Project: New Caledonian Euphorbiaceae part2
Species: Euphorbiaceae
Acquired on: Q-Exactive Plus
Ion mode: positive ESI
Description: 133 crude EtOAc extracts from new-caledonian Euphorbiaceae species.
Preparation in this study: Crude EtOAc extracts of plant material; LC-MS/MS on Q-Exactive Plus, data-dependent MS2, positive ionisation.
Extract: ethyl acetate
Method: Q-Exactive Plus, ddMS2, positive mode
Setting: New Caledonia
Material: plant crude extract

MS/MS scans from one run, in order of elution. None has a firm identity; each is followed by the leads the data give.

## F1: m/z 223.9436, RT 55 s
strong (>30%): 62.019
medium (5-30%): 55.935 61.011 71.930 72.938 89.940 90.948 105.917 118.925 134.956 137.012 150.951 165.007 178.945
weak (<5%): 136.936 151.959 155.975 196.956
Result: Likely inorganic or metal-containing ion.

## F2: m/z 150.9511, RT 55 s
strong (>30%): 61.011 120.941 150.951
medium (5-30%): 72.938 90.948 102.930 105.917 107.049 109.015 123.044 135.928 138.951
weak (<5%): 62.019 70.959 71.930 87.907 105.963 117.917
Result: Likely inorganic or metal-containing ion.

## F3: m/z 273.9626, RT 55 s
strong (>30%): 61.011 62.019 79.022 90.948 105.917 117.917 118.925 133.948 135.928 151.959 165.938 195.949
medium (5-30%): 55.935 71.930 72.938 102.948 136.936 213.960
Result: Likely inorganic or metal-containing ion.

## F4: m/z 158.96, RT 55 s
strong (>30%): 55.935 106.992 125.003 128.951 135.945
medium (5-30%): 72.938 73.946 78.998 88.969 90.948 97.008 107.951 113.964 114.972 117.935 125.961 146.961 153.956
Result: Likely inorganic or metal-containing ion.

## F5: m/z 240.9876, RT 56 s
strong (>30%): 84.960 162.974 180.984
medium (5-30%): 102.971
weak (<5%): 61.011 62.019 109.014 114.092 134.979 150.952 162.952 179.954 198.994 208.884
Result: Likely inorganic or metal-containing ion.

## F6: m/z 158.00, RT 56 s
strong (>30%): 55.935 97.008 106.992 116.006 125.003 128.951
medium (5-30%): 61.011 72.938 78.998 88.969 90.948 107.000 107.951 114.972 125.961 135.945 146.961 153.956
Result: Likely inorganic or metal-containing ion.

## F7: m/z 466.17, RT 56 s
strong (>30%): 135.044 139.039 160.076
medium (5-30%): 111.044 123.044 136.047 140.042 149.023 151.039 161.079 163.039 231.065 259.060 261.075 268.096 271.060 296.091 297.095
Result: Ion formula probably C25H25N2O7+. What was isolated is the M+1 isotope of that ion.

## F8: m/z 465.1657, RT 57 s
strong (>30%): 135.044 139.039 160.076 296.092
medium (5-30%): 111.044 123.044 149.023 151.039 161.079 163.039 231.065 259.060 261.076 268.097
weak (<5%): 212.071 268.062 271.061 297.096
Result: By mass alone: 139.039 C7H7O3+, 123.044 C7H7O2+, 111.044 C6H7O2+. No confident formula. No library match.

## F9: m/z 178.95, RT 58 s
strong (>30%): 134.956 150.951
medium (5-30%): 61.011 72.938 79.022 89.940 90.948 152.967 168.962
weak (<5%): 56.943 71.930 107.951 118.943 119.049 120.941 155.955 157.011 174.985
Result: Likely inorganic or metal-containing ion.

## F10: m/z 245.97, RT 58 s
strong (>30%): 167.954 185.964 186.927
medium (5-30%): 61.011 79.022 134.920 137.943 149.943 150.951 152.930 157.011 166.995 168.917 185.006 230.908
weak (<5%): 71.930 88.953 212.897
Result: Likely inorganic or metal-containing ion.

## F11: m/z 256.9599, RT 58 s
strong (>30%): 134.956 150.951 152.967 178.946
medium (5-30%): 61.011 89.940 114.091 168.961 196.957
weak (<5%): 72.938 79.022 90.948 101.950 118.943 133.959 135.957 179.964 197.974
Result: Likely inorganic or metal-containing ion.

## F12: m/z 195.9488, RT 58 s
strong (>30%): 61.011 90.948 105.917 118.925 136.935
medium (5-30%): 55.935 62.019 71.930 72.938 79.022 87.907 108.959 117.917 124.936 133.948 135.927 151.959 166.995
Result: Likely inorganic or metal-containing ion.

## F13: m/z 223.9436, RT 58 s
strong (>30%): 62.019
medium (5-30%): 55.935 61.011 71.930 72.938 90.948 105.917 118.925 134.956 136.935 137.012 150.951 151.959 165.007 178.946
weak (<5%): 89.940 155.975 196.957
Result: Likely inorganic or metal-containing ion.

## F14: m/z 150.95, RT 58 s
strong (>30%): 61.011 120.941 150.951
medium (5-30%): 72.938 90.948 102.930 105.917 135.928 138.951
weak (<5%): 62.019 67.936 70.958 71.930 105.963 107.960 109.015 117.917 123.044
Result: Likely inorganic or metal-containing ion.

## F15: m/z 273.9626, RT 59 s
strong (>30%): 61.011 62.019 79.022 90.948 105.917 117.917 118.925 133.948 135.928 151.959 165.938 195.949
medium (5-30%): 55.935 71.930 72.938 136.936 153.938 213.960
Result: Likely inorganic or metal-containing ion.
